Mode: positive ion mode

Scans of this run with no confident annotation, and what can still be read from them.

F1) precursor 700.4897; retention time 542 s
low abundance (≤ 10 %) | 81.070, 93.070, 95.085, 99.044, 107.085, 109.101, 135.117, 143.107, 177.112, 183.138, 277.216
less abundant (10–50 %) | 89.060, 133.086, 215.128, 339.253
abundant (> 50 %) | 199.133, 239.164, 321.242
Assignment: Ranked ion formulas (unconfirmed): C38H71NO8P+, score 0.60. Top candidate: [M+H]+ of C38H70NO8P. Under C38H71NO8P+: main product ions: 339.253 C20H35O4+, 321.242 C20H33O3+, 277.216 C18H29O2+, 239.164 C14H23O3+, 215.128 C11H19O4+, 199.133 C11H19O3+, 183.138 C11H19O2+, 143.107 C8H15O2+, 135.117 C10H15+, 109.101 C8H13+, 107.085 C8H11+, 99.044 C5H7O2+, 95.085 C7H11+, 93.070 C7H9+, 81.070 C6H9+.

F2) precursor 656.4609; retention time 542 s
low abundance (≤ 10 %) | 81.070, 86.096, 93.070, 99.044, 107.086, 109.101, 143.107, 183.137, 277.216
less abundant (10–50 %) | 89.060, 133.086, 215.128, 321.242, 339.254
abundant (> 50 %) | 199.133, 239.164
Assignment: Fragments with one fitting formula: 109.101 C8H13+, 93.070 C7H9+, 89.060 C4H9O2+, 86.096 C5H12N+, 81.070 C6H9+. Possible markers: 89.060 (polyethylene glycol unit).

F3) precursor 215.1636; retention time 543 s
low abundance (≤ 10 %) | 79.054 [C6H7+], 85.065 [C5H9O+], 96.089, 105.070 [C8H9+], 133.101 [C10H13+ loss of C2H10O3], 141.127 [C9H17O+ loss of C3H6O2], 159.080, 179.143 [C12H19O+ loss of 2 H2O]
less abundant (10–50 %) | 81.070 [C6H9+], 83.086 [C6H11+], 95.085 [C7H11+], 97.065 [C6H9O+], 97.101 [C7H13+], 119.085 [C9H11+ loss of C3H12O3], 123.080, 129.127 [C8H17O+ loss of C4H6O2], 161.133 [C12H17+ loss of 3 H2O], 187.053
abundant (> 50 %) | 109.101 [C8H13+], 111.117 [C8H15+], 127.112 [C8H15O+ loss of C4H8O2], 159.021
Assignment: Ion C12H23O3+, likely [M+H]+ of C12H22O3; structure open. Estimated probability 0.88.

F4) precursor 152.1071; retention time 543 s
low abundance (≤ 10 %) | 88.023, 100.014, 109.052, 110.060 [C6H8NO+ loss of C3H6], 111.020, 133.975, 138.980
less abundant (10–50 %) | 88.004, 97.010, 115.964
abundant (> 50 %) | 96.044 [C5H6NO+ loss of C4H8], 152.107 [C9H14NO+ (precursor)]
Assignment: Ion C9H14NO+, likely [M+H]+ of C9H13NO; structure open. Estimated probability 0.74.

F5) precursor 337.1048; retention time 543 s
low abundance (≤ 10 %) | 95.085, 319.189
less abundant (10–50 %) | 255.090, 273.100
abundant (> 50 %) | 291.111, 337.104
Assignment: Best ion formula, uncertain: C18H18NaO5+. This ion alone may not settle the call.

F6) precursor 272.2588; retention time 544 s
low abundance (≤ 10 %) | 85.101 [C6H13+], 86.060 [C4H8NO+], 90.055 [C3H8NO2+]
less abundant (10–50 %) | 272.259 [C16H34NO2+ (precursor)]
abundant (> 50 %) | 212.237 [C14H30N+ loss of C2H4O2]
Assignment: Ion C16H34NO2+, likely [M+H]+ of C16H33NO2; structure open. Likely class: Carboxylic acids and derivatives. Estimated probability 0.99.
Chance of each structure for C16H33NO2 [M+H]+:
3-(tridecylamino)propanoic acid, CCCCCCCCCCCCCNCCC(=O)O: 19%
something else: 81%

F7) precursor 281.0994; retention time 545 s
low abundance (≤ 10 %) | 81.070 [C6H9+], 95.085 [C7H11+], 109.026 [C4H6NaO2+], 123.080 [C8H11O+], 133.101 [C10H13+], 175.149, 245.154, 263.164
less abundant (10–50 %) | 195.063 [C8H12NaO4+ loss of C4H6O2]
abundant (> 50 %) | 281.099 [C12H18NaO6+ (precursor)]
Assignment: Ion C12H18NaO6+, likely [M+Na]+ of C12H18O6; structure open. Estimated probability 0.82.
Chance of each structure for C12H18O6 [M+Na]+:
4,8,12-trimethyl-1,5,9-trioxacyclododecane-2,6,10-trione, CC1CC(=O)OC(C)CC(=O)OC(C)CC(=O)O1: 24%
3,8,12-trimethyl-1,5,9-trioxacyclododecane-2,6,10-trione, CC1CC(=O)OCC(C)C(=O)OC(C)CC(=O)O1: 6%
something else: 70%

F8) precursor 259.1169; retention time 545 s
low abundance (≤ 10 %) | 81.070 [C6H9+], 107.086 [C8H11+], 109.101 [C8H13+], 121.101 [C9H13+], 140.959, 145.101 [C11H13+], 157.101, 173.081 [C8H13O4+ loss of C4H6O2], 196.170, 199.112, 213.072, 242.175
less abundant (10–50 %) | 95.086 [C7H11+], 155.070 [C8H11O3+], 214.180, 241.123
abundant (> 50 %) | 87.044 [C4H7O2+]
Assignment: Best ion formula, uncertain: C12H19O6+. This ion alone may not settle the call. Estimated probability 0.74.

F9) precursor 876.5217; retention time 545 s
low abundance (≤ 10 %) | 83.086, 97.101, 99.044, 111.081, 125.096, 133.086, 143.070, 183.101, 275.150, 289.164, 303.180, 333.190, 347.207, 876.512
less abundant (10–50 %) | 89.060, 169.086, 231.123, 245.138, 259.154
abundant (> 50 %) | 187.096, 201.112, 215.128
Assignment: Fragments with one fitting formula: 143.070 C7H11O3+, 133.086 C6H13O3+, 125.096 C8H13O+, 97.101 C7H13+, 89.060 C4H9O2+, 83.086 C6H11+.

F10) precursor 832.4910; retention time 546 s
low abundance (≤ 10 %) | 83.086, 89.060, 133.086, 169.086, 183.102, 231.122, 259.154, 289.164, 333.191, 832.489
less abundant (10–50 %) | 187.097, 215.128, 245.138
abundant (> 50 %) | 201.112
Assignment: Fragments with one fitting formula: 89.060 C4H9O2+, 83.086 C6H11+.

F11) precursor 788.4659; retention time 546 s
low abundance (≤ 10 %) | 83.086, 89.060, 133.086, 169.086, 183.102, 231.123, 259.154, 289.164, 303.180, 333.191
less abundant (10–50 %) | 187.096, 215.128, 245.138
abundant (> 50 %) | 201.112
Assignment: Fragments with one fitting formula: 89.060 C4H9O2+, 83.086 C6H11+.

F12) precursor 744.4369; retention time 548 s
low abundance (≤ 10 %) | 83.086 [C6H11+], 97.101 [C7H13+], 99.044 [C5H7O2+], 125.060 [C7H9O2+], 125.096 [C8H13O+], 133.086 [C6H13O3+], 143.070 [C7H11O3+], 183.102 [C10H15O3+], 197.117 [C11H17O3+], 231.123 [C11H19O5+], 275.148 [C13H23O6+], 289.164 [C14H25O6+], 303.180 [C15H27O6+], 333.191 [C16H29O7+], 744.440 [C34H66NO16+ (precursor)]
less abundant (10–50 %) | 89.060 [C4H9O2+], 169.086 [C9H13O3+], 245.138 [C12H21O5+], 259.153 [C13H23O5+]
abundant (> 50 %) | 187.096 [C9H15O4+], 201.112 [C10H17O4+], 215.128 [C11H19O4+]
Assignment: Tentatively O=C(CCCCCCC(=O)OCCOCCOCCOC(=O)CCCCCCC(=O)OCCOCCOCCO)OCCOCCOCCO or a related isomer (C34H62O16, [M+NH4]+). Estimated probability 0.51.

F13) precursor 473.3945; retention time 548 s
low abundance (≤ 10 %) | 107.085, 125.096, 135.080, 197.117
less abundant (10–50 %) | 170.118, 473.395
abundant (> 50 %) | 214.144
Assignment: Ranked ion formulas (unconfirmed): C26H53N2O5+, score 0.69. Under C26H53N2O5+: fragments: 214.144 C11H20NO3+, 197.117 C11H17O3+, 170.118 C9H16NO2+, 135.080 C9H11O+, 125.096 C8H13O+, 107.085 C8H11+.

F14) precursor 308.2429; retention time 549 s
low abundance (≤ 10 %) | 81.070 [C6H9+], 97.065 [C6H9O+], 101.096 [C6H13O+], 152.057, 175.133 [C9H19O3+]
less abundant (10–50 %) | 99.080 [C6H11O+], 115.075 [C6H11O2+], 117.091 [C6H13O2+], 164.057, 267.176, 291.217 [C15H31O5+ loss of NH3]
abundant (> 50 %) | 157.122 [C9H17O2+], 262.166
Assignment: Ion C15H34NO5+, likely [M+NH4]+ of C15H30O5; structure open. Estimated probability 0.86.

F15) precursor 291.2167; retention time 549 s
low abundance (≤ 10 %) | 79.055 [C6H7+], 85.065 [C5H9O+], 93.070 [C7H9+], 95.085 [C7H11+], 105.070 [C8H9+], 107.086 [C8H11+], 145.101 [C11H13+], 171.117, 185.096, 199.112, 227.181, 228.186, 255.174, 273.148
less abundant (10–50 %) | 81.070 [C6H9+], 97.065 [C6H9O+], 101.096 [C6H13O+], 117.091 [C6H13O2+], 273.185
abundant (> 50 %) | 99.080 [C6H11O+], 115.075 [C6H11O2+], 157.122 [C9H17O2+]
Assignment: Ion C15H31O5+, likely [M+H]+ of C15H30O5; structure open. Estimated probability 0.83.

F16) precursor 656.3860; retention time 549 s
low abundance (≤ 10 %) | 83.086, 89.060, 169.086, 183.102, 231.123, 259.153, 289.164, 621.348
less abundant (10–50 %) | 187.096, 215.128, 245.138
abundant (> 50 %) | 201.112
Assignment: Fragments with one fitting formula: 89.060 C4H9O2+, 83.086 C6H11+.

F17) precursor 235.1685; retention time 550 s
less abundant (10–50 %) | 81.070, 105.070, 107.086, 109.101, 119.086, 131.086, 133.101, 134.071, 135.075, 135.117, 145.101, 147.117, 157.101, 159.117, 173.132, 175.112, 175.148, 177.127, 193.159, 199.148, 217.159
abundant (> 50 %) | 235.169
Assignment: Neutral losses: H2O to 217.159, 2 H2O to 199.148, C2H2O to 193.159, C2H4O2 to 175.148. Fragments with one fitting formula: 173.132 C13H17+, 159.117 C12H15+, 147.117 C11H15+, 145.101 C11H13+, 135.117 C10H15+, 133.101 C10H13+, 131.086 C10H11+, 119.086 C9H11+, 109.101 C8H13+, 107.086 C8H11+, 105.070 C8H9+, 81.070 C6H9+.

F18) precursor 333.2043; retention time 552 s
low abundance (≤ 10 %) | 81.070 [C6H9+], 85.101 [C6H13+], 88.076, 89.079, 95.086 [C7H11+], 105.033 [C7H5O+], 109.101 [C8H13+], 118.086, 122.081, 123.085, 149.060 [C9H9O2+], 150.063, 151.073 [C7H12NaO2+], 205.120 [C11H18NaO2+], 227.200 [C14H27O2+], 285.297, 315.194 [C18H28NaO3+ loss of H2O]
less abundant (10–50 %) | 303.193 [C17H28NaO3+ loss of CH2O]
abundant (> 50 %) | 333.203 [C18H30NaO4+ (precursor)]
Assignment: Best ion formula, uncertain: C18H30NaO4+. This ion alone may not settle the call. Estimated probability 0.90.

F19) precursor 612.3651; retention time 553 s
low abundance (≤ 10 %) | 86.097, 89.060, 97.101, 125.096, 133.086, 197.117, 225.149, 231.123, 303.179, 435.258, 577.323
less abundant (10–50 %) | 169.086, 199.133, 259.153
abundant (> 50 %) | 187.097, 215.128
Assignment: Fragments with one fitting formula: 125.096 C8H13O+, 89.060 C4H9O2+.

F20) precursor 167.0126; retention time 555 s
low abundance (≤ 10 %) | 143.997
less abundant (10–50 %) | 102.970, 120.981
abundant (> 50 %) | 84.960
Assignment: Reads as inorganic or metal-containing ion. Estimated probability 0.80.

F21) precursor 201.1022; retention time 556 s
low abundance (≤ 10 %) | 81.070 [C6H9+], 91.054 [C7H7+], 95.085, 105.033 [C7H5O+ loss of C5H8N2], 110.068, 128.950, 129.953, 131.085 [C10H11+ loss of C2H2N2O], 135.945, 137.133, 145.101 [C11H13+ loss of CN2O], 146.961, 147.117, 147.963, 151.148, 156.019, 158.038, 159.117, 167.043, 191.059
less abundant (10–50 %) | 118.065 [C8H8N+ loss of C4H5NO]
abundant (> 50 %) | 201.102 [C12H13N2O+ (precursor)]
Assignment: Ion C12H13N2O+, likely [M+H]+ of C12H12N2O; structure open. Estimated probability 0.80.

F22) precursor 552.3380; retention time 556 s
low abundance (≤ 10 %) | 85.029 [C4H5O2+], 304.225
less abundant (10–50 %) | 84.044 [C4H6NO+], 96.044 [C5H6NO+], 126.055 [C6H8NO2+], 292.226 [C18H30NO2+], 310.237 [C18H32NO3+], 322.237, 352.248, 370.259 [C20H36NO5+]
abundant (> 50 %) | 144.066 [C6H10NO3+], 388.270 [C20H38NO6+]
Assignment: Ion C26H50NO11+, likely [M+H]+ of C26H49NO11; structure open. Estimated probability 0.79.
Chance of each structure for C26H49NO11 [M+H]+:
CCCCCCCCOC1OC(CO)C(O)C(OC2OC(CO)C(O)C(O)C2OCC(C)C)C1NC(C)=O: 21%
CCCCCCCCCCCCCC(=O)NC1OC(CO)C(OC2OC(CO)C(O)C(O)C2O)C(O)C1O: 7%
CCCCCCCCCCCCOC1OC(CO)C(OC2OC(CO)C(O)C(O)C2O)C(O)C1NC(C)=O: 6%
CCCCCCCCCCCCOC1OC(CO)C(O)C(O)C1OC1OC(CO)C(O)C(O)C1NC(C)=O: 6%
something else: 60%
